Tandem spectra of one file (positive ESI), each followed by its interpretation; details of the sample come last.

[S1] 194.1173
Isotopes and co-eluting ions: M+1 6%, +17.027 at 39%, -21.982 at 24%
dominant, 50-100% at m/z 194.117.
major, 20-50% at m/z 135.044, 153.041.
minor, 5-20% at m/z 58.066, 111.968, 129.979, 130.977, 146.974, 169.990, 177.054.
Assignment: Tentative composition C11H16NO2+. Retention 12.8 min. Energy setting: 30.

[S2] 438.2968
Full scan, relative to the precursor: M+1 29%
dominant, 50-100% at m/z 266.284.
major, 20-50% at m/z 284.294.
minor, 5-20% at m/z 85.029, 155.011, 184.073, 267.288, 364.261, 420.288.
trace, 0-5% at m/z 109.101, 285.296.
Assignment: Composition C21H45NO6P+; not identified further. Retention 12.8 min. Energy setting: 30.

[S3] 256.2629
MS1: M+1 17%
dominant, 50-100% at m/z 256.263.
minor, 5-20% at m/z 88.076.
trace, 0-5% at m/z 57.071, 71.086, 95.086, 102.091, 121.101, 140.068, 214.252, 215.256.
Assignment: [M+H]+ of C16H33NO; probably Palmitamide, CCCCCCCCCCCCCCCC(N)=O or a near isomer. Confidence 0.87. Retention 12.8 min. Energy setting: 30.
Peak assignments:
- 57.071 C4H9+
- 71.086 C5H11+
- 88.076 C4H10NO+
- 95.086 C7H11+
- 102.091 C5H12NO+
- 121.101 C9H13+
- 214.252 C14H32N+ (C2H2O lost)
- 256.263 C16H34NO+ precursor
Chance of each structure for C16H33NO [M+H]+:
- 0.87 Palmitamide, CCCCCCCCCCCCCCCC(N)=O
- 0.13 other

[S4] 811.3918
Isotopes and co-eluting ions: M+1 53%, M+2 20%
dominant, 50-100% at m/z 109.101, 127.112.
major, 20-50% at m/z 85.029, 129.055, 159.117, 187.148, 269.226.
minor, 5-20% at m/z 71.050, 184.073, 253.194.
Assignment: By mass alone: 129.055 C6H9O3+, 127.112 C8H15O+, 109.101 C8H13+, 85.029 C4H5O2+, 71.050 C4H7O+. No confident formula. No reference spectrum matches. Retention 12.8 min. Energy setting: 30.

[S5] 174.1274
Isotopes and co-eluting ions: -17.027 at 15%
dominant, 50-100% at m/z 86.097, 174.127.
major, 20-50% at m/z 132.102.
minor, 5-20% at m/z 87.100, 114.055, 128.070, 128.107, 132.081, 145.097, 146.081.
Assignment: Tentative composition C12H16N+. Confidence 0.56. Retention 12.8 min. Energy setting: 30.
Peak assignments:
- 86.097 C5H12N+ (C7H4 lost)
- 132.081 C9H10N+ (C3H6 lost)
- 174.127 C12H16N+ precursor
Chance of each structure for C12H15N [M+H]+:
- 0.13 3-(2-methylpropyl)-1H-indole, CC(C)Cc1c[nH]c2ccccc12
- 0.06 3-butyl-1H-indole, CCCCc1c[nH]c2ccccc12
- 0.81 other

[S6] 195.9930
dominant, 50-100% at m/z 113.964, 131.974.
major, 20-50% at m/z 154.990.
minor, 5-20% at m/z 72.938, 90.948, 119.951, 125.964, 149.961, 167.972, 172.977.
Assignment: Likely inorganic or metal-containing ion. Confidence 0.80. Retention 12.8 min. Energy setting: 30.

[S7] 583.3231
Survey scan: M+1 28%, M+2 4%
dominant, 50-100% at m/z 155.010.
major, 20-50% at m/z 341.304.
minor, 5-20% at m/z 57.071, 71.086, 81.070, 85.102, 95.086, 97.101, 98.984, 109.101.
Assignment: Probably LPI 18:0, C27H53O12P, as [M+H-H2O]+. Confidence 0.81. Retention 12.8 min. Energy setting: 30.
Peak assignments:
- 57.071 C4H9+
- 71.086 C5H11+
- 81.070 C6H9+
- 85.102 C6H13+
- 95.086 C7H11+
- 97.101 C7H13+
- 98.984 H4O4P+
- 109.101 C8H13+
- 155.010 C3H8O5P+

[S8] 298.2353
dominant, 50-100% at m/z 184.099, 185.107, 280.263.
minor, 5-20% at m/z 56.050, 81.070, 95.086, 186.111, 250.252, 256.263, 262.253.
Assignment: Composition C20H29N2+; not identified further. The selected precursor is its M+1 isotope peak. The spectrum may be mixed. Retention 12.8 min. Energy setting: 30.

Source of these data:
Organism or sample type: Mus musculus
MS platform: Thermo Q Exactive Orbitrap
Time: day 21 after surgery
Material: kidney
Strain: C57BL/6
Treatment: unilateral ischemia-reperfusion (UIR)
Method: positive mode
Data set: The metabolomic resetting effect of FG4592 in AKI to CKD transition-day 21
